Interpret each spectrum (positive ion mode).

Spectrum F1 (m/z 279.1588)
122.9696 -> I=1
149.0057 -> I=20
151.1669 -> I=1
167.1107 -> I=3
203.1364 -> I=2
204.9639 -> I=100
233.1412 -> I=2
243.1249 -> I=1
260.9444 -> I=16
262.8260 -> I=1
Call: Ion formula probably C16H23O4+. This scan alone may not settle the call. Some main peaks are unassigned, so the spectrum may be mixed. Retention time: 7 s.

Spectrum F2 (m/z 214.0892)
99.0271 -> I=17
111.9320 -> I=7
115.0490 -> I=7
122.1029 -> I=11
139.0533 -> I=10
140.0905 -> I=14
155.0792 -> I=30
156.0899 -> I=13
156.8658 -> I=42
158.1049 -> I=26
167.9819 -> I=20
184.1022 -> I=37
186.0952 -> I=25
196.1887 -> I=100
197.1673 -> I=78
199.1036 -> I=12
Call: Ion formula probably C10H16NO2S+. This scan alone may not settle the call. Some main peaks are unassigned, so the spectrum may be mixed. Retention time: 9 s.

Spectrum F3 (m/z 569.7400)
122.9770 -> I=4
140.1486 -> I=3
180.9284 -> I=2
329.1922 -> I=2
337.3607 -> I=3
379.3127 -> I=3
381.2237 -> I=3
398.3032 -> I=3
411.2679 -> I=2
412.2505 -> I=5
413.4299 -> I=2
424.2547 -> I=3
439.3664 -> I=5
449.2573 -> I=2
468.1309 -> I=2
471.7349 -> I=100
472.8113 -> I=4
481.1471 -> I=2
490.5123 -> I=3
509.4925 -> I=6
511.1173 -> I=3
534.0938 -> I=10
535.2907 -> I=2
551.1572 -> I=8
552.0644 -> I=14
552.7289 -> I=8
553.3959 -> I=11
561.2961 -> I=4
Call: Reads as inorganic or metal-containing ion. This scan alone may not settle the call. Estimated probability 0.78. Retention time: 21 s.

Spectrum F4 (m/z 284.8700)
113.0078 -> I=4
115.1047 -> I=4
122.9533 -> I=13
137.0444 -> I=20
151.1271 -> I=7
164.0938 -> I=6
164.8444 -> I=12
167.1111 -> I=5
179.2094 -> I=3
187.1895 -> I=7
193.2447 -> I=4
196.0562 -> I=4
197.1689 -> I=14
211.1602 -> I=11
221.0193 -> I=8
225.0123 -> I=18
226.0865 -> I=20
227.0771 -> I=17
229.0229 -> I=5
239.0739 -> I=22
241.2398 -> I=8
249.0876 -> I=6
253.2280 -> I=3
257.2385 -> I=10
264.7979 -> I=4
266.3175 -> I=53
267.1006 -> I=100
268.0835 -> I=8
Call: Reads as inorganic or metal-containing ion. This scan alone may not settle the call. Estimated probability 0.78. Retention time: 33 s.

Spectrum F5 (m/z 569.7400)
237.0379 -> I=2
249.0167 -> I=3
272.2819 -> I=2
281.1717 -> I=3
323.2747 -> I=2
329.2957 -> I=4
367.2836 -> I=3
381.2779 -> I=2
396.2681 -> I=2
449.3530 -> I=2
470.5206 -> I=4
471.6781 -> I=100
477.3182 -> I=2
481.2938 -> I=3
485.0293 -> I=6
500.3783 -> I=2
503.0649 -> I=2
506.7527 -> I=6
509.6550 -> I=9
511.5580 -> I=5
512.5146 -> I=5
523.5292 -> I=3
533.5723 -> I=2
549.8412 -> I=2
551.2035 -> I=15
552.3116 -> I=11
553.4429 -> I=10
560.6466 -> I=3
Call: Reads as inorganic or metal-containing ion. This scan alone may not settle the call. Estimated probability 0.78. Retention time: 42 s.

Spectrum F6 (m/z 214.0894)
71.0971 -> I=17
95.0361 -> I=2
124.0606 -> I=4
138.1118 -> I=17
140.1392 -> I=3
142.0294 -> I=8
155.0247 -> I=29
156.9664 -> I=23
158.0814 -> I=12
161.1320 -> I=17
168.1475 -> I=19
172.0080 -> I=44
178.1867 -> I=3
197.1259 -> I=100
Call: Formula: undetermined. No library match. Retention time: 43 s.

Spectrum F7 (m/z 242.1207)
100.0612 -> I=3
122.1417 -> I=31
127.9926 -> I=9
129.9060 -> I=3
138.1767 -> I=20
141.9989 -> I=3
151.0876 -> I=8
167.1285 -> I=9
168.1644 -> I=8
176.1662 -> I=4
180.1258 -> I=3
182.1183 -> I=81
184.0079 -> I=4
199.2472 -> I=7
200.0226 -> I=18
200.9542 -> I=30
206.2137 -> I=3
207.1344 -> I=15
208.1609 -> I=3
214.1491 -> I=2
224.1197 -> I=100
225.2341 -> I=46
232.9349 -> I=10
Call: Ion formula probably C12H20NO2S+. This scan alone may not settle the call. Some main peaks are unassigned, so the spectrum may be mixed. Retention time: 48 s.

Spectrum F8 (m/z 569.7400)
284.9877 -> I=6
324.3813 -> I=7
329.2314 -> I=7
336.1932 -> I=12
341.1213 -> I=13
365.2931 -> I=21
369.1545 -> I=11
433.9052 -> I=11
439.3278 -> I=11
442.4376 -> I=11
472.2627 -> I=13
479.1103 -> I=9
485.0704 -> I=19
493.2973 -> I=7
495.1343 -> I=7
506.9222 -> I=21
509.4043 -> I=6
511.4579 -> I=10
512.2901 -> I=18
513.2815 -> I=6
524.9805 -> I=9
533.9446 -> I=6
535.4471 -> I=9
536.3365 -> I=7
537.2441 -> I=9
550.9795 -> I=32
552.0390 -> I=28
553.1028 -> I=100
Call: Reads as inorganic or metal-containing ion. This scan alone may not settle the call. Estimated probability 0.78. Retention time: 66 s.

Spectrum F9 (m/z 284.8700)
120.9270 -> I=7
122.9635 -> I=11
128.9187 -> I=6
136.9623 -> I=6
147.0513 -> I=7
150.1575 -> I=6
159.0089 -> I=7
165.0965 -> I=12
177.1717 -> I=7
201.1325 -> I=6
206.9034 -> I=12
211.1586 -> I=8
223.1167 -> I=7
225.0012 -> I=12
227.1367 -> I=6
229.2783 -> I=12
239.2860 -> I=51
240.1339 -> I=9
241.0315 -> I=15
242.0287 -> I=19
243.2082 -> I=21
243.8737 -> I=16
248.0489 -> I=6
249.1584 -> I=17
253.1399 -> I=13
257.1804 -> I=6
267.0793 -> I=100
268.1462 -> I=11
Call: Reads as inorganic or metal-containing ion. This scan alone may not settle the call. Estimated probability 0.78. Retention time: 68 s.

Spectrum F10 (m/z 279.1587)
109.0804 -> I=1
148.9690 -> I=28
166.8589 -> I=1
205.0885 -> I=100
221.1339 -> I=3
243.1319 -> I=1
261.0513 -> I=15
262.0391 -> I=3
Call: Ion formula probably C16H23O4+. This scan alone may not settle the call. Some main peaks are unassigned, so the spectrum may be mixed. Retention time: 75 s.

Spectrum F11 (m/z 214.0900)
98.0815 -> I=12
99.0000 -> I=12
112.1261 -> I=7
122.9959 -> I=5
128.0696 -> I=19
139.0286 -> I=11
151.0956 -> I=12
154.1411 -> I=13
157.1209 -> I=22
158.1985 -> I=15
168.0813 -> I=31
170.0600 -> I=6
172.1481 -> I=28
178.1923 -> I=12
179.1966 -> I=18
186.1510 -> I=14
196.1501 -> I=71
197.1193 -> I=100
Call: Ion formula probably C10H16NO2S+. This scan alone may not settle the call. Some main peaks are unassigned, so the spectrum may be mixed. Retention time: 78 s.

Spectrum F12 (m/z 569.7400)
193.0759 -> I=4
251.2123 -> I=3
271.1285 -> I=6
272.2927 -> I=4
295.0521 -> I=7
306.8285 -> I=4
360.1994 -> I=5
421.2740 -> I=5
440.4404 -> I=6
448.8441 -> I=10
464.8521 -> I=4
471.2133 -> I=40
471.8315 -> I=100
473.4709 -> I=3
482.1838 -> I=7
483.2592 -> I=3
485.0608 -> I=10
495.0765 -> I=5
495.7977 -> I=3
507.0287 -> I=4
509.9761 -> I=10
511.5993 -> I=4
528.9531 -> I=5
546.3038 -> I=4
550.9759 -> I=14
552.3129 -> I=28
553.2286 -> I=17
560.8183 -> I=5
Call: Reads as inorganic or metal-containing ion. This scan alone may not settle the call. Estimated probability 0.78. Retention time: 90 s.

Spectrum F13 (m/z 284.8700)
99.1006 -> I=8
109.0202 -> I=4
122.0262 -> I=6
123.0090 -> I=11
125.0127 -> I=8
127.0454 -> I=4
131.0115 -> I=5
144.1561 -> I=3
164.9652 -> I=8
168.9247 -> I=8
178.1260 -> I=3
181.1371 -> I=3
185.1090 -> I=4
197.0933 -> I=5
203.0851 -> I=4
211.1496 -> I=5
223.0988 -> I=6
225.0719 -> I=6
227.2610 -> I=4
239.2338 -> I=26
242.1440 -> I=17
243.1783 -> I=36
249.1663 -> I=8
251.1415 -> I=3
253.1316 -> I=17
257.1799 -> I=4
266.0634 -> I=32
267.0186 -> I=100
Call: Reads as inorganic or metal-containing ion. This scan alone may not settle the call. Estimated probability 0.78. Retention time: 91 s.

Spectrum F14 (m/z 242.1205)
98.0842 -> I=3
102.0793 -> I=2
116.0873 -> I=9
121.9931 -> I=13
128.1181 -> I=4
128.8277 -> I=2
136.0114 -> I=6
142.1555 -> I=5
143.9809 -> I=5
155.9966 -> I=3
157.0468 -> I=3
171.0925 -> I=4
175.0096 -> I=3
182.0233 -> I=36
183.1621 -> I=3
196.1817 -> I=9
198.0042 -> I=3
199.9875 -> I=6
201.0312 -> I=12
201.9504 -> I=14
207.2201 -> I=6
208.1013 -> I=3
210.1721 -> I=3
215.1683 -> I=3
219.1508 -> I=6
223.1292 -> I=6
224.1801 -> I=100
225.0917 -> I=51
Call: Ion formula probably C12H20NO2S+. This scan alone may not settle the call. Some main peaks are unassigned, so the spectrum may be mixed. Retention time: 94 s.

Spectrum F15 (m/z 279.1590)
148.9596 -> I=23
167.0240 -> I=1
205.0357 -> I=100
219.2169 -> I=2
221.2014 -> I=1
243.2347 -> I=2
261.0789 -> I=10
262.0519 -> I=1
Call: Ion formula probably C16H23O4+. This scan alone may not settle the call. Some main peaks are unassigned, so the spectrum may be mixed. Retention time: 110 s.

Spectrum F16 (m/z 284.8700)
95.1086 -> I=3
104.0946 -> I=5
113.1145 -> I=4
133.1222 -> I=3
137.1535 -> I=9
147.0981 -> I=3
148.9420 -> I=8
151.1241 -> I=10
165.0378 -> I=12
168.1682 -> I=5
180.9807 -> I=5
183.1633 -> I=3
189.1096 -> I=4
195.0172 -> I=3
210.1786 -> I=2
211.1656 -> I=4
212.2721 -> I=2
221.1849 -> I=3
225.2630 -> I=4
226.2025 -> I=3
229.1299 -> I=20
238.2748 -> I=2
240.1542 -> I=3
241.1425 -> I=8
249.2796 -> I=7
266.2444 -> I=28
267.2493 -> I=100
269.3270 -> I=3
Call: Reads as inorganic or metal-containing ion. This scan alone may not settle the call. Estimated probability 0.78. Retention time: 112 s.

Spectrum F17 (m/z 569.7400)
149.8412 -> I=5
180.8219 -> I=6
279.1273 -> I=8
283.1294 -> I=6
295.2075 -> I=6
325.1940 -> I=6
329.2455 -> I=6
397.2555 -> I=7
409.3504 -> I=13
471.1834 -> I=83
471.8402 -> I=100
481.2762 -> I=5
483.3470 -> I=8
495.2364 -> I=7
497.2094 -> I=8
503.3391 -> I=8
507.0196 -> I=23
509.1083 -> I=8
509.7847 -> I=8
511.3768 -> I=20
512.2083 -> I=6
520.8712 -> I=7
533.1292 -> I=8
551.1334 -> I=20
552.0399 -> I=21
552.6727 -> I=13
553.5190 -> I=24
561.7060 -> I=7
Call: Reads as inorganic or metal-containing ion. This scan alone may not settle the call. Estimated probability 0.78. Retention time: 113 s.

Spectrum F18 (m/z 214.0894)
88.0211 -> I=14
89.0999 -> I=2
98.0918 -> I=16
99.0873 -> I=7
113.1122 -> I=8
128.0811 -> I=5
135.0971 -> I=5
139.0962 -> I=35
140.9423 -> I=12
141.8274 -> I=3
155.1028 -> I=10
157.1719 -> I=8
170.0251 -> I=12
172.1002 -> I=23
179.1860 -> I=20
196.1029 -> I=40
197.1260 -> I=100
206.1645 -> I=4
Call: Ion formula probably C10H16NO2S+. This scan alone may not settle the call. Some main peaks are unassigned, so the spectrum may be mixed. Retention time: 125 s.

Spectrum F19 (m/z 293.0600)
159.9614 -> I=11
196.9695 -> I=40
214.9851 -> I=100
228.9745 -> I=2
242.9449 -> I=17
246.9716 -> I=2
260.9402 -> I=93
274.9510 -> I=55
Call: Reads as inorganic or metal-containing ion. Estimated probability 0.65. Retention time: 140 s.

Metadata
Organism: Homo sapiens
Acquired on: LTQ Velos ETD
Run details: clinical group: undiagnosed disease network participant (proband or relative); method: LC-MS/MS lipidomics positive mode; material: blood plasma
Dataset: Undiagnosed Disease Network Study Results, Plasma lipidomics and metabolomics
